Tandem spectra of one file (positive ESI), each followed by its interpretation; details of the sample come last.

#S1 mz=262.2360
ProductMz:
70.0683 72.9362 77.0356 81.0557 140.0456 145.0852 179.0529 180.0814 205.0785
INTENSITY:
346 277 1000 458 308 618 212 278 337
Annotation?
Tentative composition C14H32NO3+. This scan alone may not settle the call. Some main peaks are unassigned, so the spectrum may be mixed. Retention time: 85 s.

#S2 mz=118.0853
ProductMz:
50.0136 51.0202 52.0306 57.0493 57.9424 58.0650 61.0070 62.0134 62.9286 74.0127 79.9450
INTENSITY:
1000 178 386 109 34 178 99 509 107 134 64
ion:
- - - - - [C3H8N+] - - - - -
What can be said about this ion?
Composition C5H12NO2+; not identified further. This scan alone may not settle the call. Estimated probability 0.96. Retention time: 86 s.

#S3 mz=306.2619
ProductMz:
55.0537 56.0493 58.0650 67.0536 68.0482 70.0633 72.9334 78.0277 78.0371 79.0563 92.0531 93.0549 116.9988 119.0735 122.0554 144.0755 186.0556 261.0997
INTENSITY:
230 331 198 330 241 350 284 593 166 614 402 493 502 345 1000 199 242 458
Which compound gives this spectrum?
Tentative composition C16H36NO4+. This scan alone may not settle the call. Some main peaks are unassigned, so the spectrum may be mixed. Retention time: 86 s.

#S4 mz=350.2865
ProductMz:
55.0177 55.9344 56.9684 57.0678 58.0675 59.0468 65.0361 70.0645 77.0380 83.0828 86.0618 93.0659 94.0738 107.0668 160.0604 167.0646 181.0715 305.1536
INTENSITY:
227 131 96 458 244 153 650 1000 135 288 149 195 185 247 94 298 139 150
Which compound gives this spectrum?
Low-mass fragments fit 70.0645 C4H8N+, 55.0177 C3H3O+. Possible markers: 70.0645 (proline immonium). Retention time: 87 s.

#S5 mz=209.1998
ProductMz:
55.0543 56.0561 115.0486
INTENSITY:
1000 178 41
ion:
[C4H7+] - -
What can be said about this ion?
Composition C13H25N2+; not identified further. This scan alone may not settle the call. Estimated probability 0.97. Retention time: 92 s.

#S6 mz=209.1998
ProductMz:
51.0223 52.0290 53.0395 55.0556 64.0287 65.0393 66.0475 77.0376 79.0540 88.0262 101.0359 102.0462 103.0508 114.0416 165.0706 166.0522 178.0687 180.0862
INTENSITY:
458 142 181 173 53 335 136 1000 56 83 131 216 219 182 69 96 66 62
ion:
[C4H3+] - [C4H5+] [C4H7+] - [C5H5+] - [C6H5+] [C6H7+] - - - - - - - - -
What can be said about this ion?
Composition C13H25N2+; not identified further. This scan alone may not settle the call. Estimated probability 0.95. Retention time: 94 s.
Chance of each structure for C13H24N2 [M+H]+: N,N'-dicyclohexylmethanimidamide, C(=NC1CCCCC1)NC1CCCCC1, p=0.13; something else, p=0.87

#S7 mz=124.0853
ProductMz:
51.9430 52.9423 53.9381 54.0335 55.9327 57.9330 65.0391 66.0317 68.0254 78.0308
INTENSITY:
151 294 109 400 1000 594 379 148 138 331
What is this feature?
Reads as inorganic or metal-containing ion. This scan alone may not settle the call. Estimated probability 0.75. Retention time: 96 s.

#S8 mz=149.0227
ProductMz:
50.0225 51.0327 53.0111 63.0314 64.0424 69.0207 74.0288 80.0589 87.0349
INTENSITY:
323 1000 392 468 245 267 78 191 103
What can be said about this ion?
Tentative composition C8H5O3+. Some main peaks are unassigned, so the spectrum may be mixed. Retention time: 98 s.

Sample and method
Sample origin: Antarctic bacteria
Mass spectrometer: Agilent QTOF
Sample: medium: ES
Title: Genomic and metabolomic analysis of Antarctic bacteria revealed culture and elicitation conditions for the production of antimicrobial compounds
